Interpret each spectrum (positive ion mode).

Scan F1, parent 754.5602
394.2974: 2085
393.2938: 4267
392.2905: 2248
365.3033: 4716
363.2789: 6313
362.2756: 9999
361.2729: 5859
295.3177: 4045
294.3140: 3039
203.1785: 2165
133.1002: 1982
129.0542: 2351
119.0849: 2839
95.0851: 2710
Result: Fragments with one fitting formula: 133.1002 C10H13+, 129.0542 C6H9O3+, 119.0849 C9H11+, 95.0851 C7H11+. Elutes at 58.6 min.

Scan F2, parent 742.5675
742.5701: 2915 <precursor>
683.4966: 9999 <C37H73NaO7P+ (C3H9N lost)>
682.4810: 307
559.5046: 1057
537.5221: 3371 <C35H69O3+>
184.0728: 2003
146.9815: 1942 <C2H5NaO4P+>
Result: Best ion formula, uncertain: C40H82NNaO7P+. Class: Glycerophospholipids. Elutes at 57.3 min.

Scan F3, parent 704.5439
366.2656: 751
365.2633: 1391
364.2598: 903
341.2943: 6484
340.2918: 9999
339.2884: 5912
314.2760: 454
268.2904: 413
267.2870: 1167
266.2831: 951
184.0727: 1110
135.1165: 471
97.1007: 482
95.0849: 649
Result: Best ion formula, uncertain: C39H77NO7P+. What was isolated is the M+2 isotope of that ion. Elutes at 57.7 min.

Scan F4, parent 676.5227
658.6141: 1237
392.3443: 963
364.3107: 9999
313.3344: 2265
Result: Likely formula C37H74NO7P ([M+H]+, ion C37H75NO7P+). Class: Glycerophospholipids. This scan alone may not settle the call. Elutes at 57.5 min.

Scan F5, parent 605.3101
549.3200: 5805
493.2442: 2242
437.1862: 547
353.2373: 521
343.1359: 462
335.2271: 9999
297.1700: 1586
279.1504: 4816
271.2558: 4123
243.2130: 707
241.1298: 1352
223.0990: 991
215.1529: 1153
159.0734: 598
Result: Ion formula C33H51O6P2+; adduct and structure open. This scan alone may not settle the call. Elutes at 58.0 min.

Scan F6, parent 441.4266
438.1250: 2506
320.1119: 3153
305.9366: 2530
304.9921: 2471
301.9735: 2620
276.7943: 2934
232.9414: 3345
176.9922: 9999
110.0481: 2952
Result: Best ion formula, uncertain: C28H57O3+. This ion alone may not settle the call. Elutes at 58.1 min.

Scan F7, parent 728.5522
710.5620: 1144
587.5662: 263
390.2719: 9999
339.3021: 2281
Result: Best ion formula, uncertain: C41H79NO7P+. This scan alone may not settle the call. Elutes at 57.9 min.

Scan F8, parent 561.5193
279.2673: 9999 <C19H35O+>
163.1478: 774 <C12H19+>
149.1320: 1897 <C11H17+>
135.1163: 4619 <C10H15+>
123.1163: 2091 <C9H15+>
121.1007: 7255 <C9H13+>
111.1163: 1354 <C8H15+>
109.1007: 5419 <C8H13+>
107.0850: 4189 <C8H11+>
97.1006: 3869 <C7H13+>
97.0642: 4480 <C6H9O+>
95.0849: 9481 <C7H11+>
93.0693: 5683 <C7H9+>
91.0537: 1269 <C7H7+>
Result: Likely formula C37H68O3 ([M+H]+, ion C37H69O3+). Elutes at 57.8 min.

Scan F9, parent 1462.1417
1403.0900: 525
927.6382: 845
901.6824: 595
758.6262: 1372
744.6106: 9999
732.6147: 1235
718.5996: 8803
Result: Best ion formula, uncertain: C80H164N2NaO14P2+. This ion alone may not settle the call. Some main peaks are unassigned, so the spectrum may be mixed. Elutes at 57.1 min.

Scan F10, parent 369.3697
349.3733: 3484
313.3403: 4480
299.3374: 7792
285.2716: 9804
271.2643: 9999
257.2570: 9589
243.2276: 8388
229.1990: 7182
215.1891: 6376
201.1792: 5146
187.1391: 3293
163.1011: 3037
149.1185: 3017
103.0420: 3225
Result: Best ion formula, uncertain: C24H49O2+. Some main peaks are unassigned, so the spectrum may be mixed. Elutes at 58.1 min.

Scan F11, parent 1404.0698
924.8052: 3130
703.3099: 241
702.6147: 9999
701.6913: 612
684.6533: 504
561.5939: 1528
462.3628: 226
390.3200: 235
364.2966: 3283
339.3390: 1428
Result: Best ion formula, uncertain: C78H153N2O14P2+. This ion alone may not settle the call. Some main peaks are unassigned, so the spectrum may be mixed. Elutes at 57.8 min.

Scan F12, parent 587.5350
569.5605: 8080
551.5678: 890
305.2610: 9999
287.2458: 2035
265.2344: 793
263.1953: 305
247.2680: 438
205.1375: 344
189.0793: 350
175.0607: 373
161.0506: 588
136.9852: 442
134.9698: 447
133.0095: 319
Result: Best ion formula, uncertain: C39H71O3+. This scan alone may not settle the call. Some main peaks are unassigned, so the spectrum may be mixed. Elutes at 58.1 min.

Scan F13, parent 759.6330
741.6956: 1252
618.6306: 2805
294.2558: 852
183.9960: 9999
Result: Ion formula C43H88N2O6P+; adduct and structure open. Elutes at 57.9 min.

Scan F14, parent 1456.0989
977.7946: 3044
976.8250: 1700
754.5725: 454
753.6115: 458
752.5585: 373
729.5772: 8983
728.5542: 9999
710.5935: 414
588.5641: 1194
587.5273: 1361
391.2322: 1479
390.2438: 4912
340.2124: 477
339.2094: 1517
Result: Best ion formula, uncertain: C82H157N2O14P2+. This ion alone may not settle the call. Some main peaks are unassigned, so the spectrum may be mixed. Elutes at 58.1 min.

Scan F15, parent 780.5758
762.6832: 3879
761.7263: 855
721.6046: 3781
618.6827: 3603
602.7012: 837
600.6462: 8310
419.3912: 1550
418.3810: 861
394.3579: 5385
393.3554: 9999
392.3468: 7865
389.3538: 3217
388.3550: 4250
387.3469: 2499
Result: Ion formula C45H81NO7P+; adduct and structure open. What was isolated is the M+2 isotope of that ion. Elutes at 58.5 min.

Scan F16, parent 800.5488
800.5533: 1828 <precursor>
757.5120: 8710 <C43H75NaO7P+ (C2H5N lost)>
677.5464: 574
659.5359: 4404
637.5544: 1330 <C43H73O3+>
489.2368: 1908 <C25H39NaO6P+>
414.2737: 422
307.2989: 1101 <C21H39O+>
186.0773: 521
185.0766: 1243
184.0729: 9999
164.0081: 4589 <C2H8NNaO4P+>
145.9975: 647 <C2H6NNaO3P+>
120.9658: 2002
Result: Best ion formula, uncertain: C45H80NNaO7P+. Class: Glycerophospholipids. Elutes at 58.6 min.

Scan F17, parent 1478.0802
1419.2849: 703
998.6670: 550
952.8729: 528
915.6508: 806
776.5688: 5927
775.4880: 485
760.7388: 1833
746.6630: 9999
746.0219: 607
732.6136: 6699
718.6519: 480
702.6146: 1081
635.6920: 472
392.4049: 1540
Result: Best ion formula, uncertain: C82H156N2NaO14P2+. This ion alone may not settle the call. Some main peaks are unassigned, so the spectrum may be mixed. Elutes at 57.7 min.

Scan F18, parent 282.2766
282.2781: 9999 <precursor>
265.2520: 2427 <C18H33O+ (NH3 lost)>
247.2412: 2374 <C18H31+ (H2O + NH3 lost)>
163.1478: 375
149.1321: 511 <C11H17+>
142.1222: 351 <C8H16NO+>
135.1164: 580 <C10H15+>
128.1066: 418 <C7H14NO+>
121.1008: 331 <C9H13+>
114.0909: 483 <C6H12NO+>
111.1164: 502 <C8H15+>
109.1007: 352 <C8H13+>
97.1006: 640 <C7H13+>
95.0850: 369 <C7H11+>
Result: A weak lead: FA 18:1 amide, C18H35NO, [M+H]+. Elutes at 57.9 min.

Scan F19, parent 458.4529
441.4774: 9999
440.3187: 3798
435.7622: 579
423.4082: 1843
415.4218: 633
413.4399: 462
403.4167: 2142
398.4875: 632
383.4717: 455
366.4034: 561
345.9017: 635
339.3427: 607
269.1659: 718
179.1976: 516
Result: Best ion formula, uncertain: C28H60NO3+. This scan alone may not settle the call. Some main peaks are unassigned, so the spectrum may be mixed. Elutes at 58.2 min.

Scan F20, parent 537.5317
537.5344: 270 <precursor>
300.3080: 541
299.3048: 5327 <C18H39N2O+>
283.2816: 1027
282.2781: 9999 <C18H36NO+>
281.2949: 2807 <C18H37N2+>
Result: Tentatively N-[2-(hexadecanoylamino)ethyl]hexadecanamide, CCCCCCCCCCCCCCCC(=O)NCCNC(=O)CCCCCCCCCCCCCCC or a related isomer (C34H68N2O2, [M+H]+). Class: Fatty Acyls. Elutes at 57.4 min.
Structure candidates for C34H68N2O2 [M+H]+, most likely first: N-[2-(hexadecanoylamino)ethyl]hexadecanamide, CCCCCCCCCCCCCCCC(=O)NCCNC(=O)CCCCCCCCCCCCCCC 0.68; something else 0.32

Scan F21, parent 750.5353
707.5328: 9999 <C40H77NaO6P+ (HNCO lost)>
627.5969: 469
609.5845: 618
587.5945: 338
459.2770: 310
441.2449: 247
412.2722: 1098
390.2996: 274
364.2730: 398
186.0076: 362
184.9909: 422
183.9946: 1013
163.9236: 260
Result: Likely formula C41H78NO7P ([M+Na]+, ion C41H78NNaO7P+). Class: Glycerophospholipids. This scan alone may not settle the call. Elutes at 58.2 min.

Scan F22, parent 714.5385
696.6271: 2768
655.6516: 207
573.6189: 455
404.3397: 308
390.3145: 9999 <C28H40N+>
378.3223: 3283
376.3125: 6381
364.3159: 3232
351.3550: 1030
350.3631: 213
339.3611: 1612 <C23H47O+>
337.3157: 975
325.3251: 1968
Result: Likely formula C40H76NO7P ([M+H]+, ion C40H77NO7P+). Class: Glycerophospholipids. This scan alone may not settle the call. Elutes at 57.0 min.

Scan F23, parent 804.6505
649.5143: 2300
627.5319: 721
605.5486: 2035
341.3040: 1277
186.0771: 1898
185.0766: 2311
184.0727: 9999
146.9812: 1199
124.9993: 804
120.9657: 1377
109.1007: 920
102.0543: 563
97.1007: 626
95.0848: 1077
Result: Fragments with one fitting formula: 109.1007 C8H13+, 102.0543 C4H8NO2+, 97.1007 C7H13+, 95.0848 C7H11+. Elutes at 57.5 min.

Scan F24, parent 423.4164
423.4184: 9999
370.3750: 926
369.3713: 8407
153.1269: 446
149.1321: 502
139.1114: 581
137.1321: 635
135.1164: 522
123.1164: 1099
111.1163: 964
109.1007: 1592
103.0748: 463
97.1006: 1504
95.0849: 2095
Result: Candidate ion formulas, none certain: C28H55O2+ (score 0.86, explains 95%). Top candidate: [M+H]+ of C28H54O2. If C28H55O2+: peaks explained: 369.3713 C24H49O2+, 153.1269 C10H17O+, 149.1321 C11H17+, 139.1114 C9H15O+, 137.1321 C10H17+, 135.1164 C10H15+, 123.1164 C9H15+, 111.1163 C8H15+, 109.1007 C8H13+, 103.0748 C5H11O2+, 97.1006 C7H13+, 95.0849 C7H11+. Elutes at 58.1 min.

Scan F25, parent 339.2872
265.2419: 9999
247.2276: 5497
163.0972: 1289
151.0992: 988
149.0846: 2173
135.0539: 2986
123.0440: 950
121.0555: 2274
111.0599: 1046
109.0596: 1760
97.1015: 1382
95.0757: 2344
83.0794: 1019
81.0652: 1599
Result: Ion formula C21H39O3+; adduct and structure open. This scan alone may not settle the call. Some main peaks are unassigned, so the spectrum may be mixed. Elutes at 58.0 min.

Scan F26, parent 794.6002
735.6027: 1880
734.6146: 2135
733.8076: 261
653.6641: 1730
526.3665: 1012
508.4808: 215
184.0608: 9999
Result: Best ion formula, uncertain: C46H85NO7P+. This scan alone may not settle the call. Elutes at 57.7 min.

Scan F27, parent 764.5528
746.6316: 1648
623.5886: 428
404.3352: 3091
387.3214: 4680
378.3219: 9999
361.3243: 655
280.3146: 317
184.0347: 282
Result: Ion formula C44H79NO7P+; adduct and structure open. This scan alone may not settle the call. Elutes at 57.2 min.

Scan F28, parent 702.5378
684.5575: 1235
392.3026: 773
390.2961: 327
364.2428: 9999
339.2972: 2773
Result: Ion formula C39H77NO7P+; adduct and structure open. This scan alone may not settle the call. Elutes at 58.6 min.

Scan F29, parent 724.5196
441.2366: 2337 <C21H39NaO6P+>
279.2675: 5092 <C19H35O+>
176.9919: 1450 <C3H7NaO5P+>
164.0080: 6767 <C2H8NNaO4P+>
145.9974: 1266 <C2H6NNaO3P+>
135.1165: 1806 <C10H15+>
121.1008: 1999 <C9H13+>
120.9658: 9999
109.1008: 1557 <C8H13+>
107.0851: 1183 <C8H11+>
97.1007: 1225 <C7H13+>
97.0643: 1514 <C6H9O+>
95.0850: 2301 <C7H11+>
93.0694: 1257 <C7H9+>
Result: Ion formula C39H76NNaO7P+; adduct and structure open. Class: Glycerophospholipids. Elutes at 57.8 min.

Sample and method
Sample origin: Homo sapiens
Instrument: LTQ Orbitrap Velos
Run details: method: lipidomics, positive mode; material: Calu-3 2B4 cells; time: 24 hours; treatment: icMERS-CoV infection
Project: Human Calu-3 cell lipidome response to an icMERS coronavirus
